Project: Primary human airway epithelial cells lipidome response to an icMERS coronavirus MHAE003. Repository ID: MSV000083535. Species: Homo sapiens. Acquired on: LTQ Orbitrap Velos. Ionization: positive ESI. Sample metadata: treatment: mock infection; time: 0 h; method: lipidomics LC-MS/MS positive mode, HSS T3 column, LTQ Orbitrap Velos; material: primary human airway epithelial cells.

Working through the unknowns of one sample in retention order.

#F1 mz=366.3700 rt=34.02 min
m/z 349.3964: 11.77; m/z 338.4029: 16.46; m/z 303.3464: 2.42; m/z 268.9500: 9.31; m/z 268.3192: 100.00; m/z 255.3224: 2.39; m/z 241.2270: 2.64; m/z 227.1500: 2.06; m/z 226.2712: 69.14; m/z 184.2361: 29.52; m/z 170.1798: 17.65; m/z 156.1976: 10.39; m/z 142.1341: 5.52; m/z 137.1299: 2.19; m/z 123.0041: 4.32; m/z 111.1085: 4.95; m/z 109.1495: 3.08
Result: Ion formula C24H48NO+; adduct and structure open. This scan alone may not settle the call. Some main peaks are unassigned, so the spectrum may be mixed.

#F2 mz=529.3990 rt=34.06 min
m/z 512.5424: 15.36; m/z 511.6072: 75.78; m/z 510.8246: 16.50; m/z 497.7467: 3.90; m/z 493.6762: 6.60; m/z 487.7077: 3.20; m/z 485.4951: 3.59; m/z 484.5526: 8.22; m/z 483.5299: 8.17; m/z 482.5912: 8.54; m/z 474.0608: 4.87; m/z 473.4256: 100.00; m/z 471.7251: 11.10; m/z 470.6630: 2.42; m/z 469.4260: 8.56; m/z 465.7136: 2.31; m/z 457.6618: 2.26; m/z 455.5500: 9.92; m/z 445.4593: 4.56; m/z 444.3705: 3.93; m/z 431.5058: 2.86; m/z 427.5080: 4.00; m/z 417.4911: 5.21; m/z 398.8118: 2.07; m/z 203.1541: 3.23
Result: Best ion formula, uncertain: C32H53N2O4+. Another ion of the same compound would help confirm this. Some main peaks are unassigned, so the spectrum may be mixed.

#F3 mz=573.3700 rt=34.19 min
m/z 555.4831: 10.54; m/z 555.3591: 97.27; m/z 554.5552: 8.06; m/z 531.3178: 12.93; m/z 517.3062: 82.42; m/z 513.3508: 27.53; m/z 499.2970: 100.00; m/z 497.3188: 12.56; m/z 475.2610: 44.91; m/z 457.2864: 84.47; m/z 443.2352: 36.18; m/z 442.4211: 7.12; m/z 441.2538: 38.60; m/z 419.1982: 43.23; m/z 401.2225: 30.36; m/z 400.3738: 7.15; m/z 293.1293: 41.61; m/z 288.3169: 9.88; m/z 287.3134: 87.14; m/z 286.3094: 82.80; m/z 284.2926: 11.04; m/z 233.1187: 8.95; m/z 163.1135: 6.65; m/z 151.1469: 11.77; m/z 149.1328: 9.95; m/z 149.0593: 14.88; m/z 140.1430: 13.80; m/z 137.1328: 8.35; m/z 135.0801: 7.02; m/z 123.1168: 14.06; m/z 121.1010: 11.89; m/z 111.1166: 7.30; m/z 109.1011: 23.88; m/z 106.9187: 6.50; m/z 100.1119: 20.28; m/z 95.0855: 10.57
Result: Precursor loses H2O to 555.3591, C4H8 to 517.3062, C2H4O2 to 513.3508. Low-mass fragments fit 149.1328 C11H17+, 140.1430 C9H18N+, 137.1328 C10H17+, 123.1168 C9H15+, 121.1010 C9H13+, 109.1011 C8H13+, 100.1119 C6H14N+, 95.0855 C7H11+. No confident formula. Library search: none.

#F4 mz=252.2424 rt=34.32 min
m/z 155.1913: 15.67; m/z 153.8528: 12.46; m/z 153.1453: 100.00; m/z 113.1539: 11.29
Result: Ion formula C15H30N3+; adduct and structure open. This scan alone may not settle the call. Some main peaks are unassigned, so the spectrum may be mixed.

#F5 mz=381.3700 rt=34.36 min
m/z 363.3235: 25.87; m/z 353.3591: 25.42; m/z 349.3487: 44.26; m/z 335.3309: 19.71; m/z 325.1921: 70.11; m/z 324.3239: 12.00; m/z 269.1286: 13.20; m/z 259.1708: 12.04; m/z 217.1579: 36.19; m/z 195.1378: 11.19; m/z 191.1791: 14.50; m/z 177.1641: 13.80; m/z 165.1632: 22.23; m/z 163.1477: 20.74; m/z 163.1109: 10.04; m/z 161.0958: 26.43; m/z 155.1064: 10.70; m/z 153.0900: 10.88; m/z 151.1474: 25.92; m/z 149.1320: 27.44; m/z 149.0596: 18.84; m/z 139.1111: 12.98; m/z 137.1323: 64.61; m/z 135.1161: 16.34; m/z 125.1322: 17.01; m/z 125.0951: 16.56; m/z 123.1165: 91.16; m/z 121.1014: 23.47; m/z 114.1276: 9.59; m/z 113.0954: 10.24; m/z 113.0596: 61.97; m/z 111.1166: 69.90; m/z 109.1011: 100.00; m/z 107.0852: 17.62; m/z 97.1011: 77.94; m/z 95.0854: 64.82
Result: Assigned ions: 123.1165 C9H15+, 109.1011 C8H13+, 97.1011 C7H13+. Best ion formula, uncertain: C25H49O2+.

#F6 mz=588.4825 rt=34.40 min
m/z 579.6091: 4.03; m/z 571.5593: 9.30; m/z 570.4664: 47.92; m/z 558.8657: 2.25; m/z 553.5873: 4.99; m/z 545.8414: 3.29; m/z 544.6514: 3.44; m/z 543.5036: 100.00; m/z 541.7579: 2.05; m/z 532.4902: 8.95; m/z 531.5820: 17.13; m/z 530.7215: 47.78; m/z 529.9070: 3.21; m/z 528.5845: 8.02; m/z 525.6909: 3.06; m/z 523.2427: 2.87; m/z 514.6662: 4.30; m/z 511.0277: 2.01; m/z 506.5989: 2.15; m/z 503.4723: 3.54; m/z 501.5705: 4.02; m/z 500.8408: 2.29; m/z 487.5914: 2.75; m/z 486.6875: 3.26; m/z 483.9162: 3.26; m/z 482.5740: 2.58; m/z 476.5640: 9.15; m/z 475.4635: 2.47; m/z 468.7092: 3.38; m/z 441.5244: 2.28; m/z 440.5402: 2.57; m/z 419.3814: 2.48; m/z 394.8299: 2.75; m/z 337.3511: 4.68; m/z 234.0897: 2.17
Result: Best ion formula, uncertain: C33H66NO7+. Some main peaks are unassigned, so the spectrum may be mixed.

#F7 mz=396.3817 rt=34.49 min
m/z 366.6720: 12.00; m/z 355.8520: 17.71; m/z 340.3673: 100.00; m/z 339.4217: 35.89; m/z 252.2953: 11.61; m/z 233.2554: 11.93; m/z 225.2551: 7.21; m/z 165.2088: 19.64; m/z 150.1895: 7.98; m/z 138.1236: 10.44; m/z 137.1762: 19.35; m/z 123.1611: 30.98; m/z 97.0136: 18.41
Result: Best ion formula, uncertain: C25H50NO2+. Some main peaks are unassigned, so the spectrum may be mixed.

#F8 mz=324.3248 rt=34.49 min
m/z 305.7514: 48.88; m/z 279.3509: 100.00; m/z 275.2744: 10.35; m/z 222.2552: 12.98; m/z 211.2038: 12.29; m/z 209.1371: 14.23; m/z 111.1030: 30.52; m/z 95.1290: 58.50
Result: Best ion formula, uncertain: C21H42NO+. This scan alone may not settle the call. Some main peaks are unassigned, so the spectrum may be mixed.

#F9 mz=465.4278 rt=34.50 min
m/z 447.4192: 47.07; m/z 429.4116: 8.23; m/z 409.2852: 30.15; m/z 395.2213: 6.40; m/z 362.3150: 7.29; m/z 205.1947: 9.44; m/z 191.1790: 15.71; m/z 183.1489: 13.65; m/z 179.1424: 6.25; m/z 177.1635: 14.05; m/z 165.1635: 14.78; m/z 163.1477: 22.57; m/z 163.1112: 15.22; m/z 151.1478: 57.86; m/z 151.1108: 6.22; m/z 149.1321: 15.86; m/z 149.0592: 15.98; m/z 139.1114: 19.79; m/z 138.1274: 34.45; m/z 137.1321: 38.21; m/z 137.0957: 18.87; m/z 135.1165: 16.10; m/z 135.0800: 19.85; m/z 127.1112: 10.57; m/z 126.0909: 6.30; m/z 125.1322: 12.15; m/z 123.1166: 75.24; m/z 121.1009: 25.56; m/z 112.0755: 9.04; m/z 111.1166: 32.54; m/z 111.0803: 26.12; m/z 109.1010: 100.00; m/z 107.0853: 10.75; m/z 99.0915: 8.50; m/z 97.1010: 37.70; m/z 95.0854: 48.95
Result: Precursor loses H2O to 447.4192. C30H57O3+; most likely C30H56O3 as [M+H]+. No structure assigned.

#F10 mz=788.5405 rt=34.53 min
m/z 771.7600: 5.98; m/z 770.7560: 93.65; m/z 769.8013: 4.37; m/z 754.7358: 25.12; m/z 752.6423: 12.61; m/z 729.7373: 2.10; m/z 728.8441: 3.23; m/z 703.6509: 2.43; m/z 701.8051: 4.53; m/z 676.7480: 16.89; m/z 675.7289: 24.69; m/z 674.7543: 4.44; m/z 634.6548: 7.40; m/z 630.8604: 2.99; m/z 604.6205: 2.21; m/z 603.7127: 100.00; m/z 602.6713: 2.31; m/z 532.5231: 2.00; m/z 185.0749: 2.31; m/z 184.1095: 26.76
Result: Best ion formula, uncertain: C42H79NO10P+. Some main peaks are unassigned, so the spectrum may be mixed.

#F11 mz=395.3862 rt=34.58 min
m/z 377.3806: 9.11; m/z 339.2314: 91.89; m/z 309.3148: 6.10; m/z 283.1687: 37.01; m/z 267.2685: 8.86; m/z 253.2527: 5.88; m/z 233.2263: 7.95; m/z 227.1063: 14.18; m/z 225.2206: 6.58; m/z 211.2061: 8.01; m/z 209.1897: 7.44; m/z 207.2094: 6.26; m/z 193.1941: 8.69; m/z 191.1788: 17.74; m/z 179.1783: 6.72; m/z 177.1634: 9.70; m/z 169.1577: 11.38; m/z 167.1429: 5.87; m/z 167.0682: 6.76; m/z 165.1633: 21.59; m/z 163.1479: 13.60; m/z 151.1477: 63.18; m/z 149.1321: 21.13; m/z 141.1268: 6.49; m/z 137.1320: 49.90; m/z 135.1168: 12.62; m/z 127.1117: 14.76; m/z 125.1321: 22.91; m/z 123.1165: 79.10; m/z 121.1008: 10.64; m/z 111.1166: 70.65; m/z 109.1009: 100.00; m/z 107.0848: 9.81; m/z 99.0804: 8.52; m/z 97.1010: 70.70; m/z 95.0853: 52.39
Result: C26H51O2+; most likely C26H50O2 as [M+H]+. No structure assigned.

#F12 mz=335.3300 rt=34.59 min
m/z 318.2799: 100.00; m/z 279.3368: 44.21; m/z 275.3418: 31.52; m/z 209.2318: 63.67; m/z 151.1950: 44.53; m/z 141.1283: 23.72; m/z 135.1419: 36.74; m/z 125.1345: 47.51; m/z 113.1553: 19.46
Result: Ion formula C23H43O+; adduct and structure open. This scan alone may not settle the call. Some main peaks are unassigned, so the spectrum may be mixed.

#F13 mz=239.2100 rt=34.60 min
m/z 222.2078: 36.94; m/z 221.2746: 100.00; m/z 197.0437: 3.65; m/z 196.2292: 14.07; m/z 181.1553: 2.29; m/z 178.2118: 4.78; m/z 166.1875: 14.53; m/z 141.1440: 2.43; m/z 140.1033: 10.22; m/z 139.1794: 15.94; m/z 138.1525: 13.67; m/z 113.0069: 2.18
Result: Ion formula C14H27N2O+; adduct and structure open. This scan alone may not settle the call. Some main peaks are unassigned, so the spectrum may be mixed.

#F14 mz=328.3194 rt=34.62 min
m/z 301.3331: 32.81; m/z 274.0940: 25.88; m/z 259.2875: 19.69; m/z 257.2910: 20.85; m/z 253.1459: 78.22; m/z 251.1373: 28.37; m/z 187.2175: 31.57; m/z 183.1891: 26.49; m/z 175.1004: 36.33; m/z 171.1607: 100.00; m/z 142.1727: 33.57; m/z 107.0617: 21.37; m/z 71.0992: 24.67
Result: Ion formula C20H42NO2+; adduct and structure open. Some main peaks are unassigned, so the spectrum may be mixed.

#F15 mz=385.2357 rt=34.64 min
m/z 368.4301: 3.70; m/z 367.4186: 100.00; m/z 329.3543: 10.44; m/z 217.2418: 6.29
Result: Best ion formula, uncertain: C24H33O4+. Some main peaks are unassigned, so the spectrum may be mixed.

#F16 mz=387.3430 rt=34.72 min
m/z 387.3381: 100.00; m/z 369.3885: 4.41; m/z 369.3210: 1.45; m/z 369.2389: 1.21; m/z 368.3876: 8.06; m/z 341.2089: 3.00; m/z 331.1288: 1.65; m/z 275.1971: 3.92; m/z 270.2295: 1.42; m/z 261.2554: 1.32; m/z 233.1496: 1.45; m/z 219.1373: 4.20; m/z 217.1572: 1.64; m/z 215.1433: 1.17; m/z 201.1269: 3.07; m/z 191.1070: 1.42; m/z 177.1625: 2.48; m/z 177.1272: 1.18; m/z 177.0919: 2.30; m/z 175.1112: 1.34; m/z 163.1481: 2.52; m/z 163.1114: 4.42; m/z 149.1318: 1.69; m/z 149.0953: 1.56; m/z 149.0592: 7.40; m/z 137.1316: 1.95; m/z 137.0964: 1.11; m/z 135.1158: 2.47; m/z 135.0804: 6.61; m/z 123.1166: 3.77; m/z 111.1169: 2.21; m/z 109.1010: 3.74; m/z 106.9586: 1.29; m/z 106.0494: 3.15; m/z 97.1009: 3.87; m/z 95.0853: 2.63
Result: Low-mass fragments fit 163.1481 C12H19+, 137.1316 C10H17+, 123.1166 C9H15+, 111.1169 C8H15+, 109.1010 C8H13+, 106.0494 C3H8NO3+, 97.1009 C7H13+, 95.0853 C7H11+. No confident formula. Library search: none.
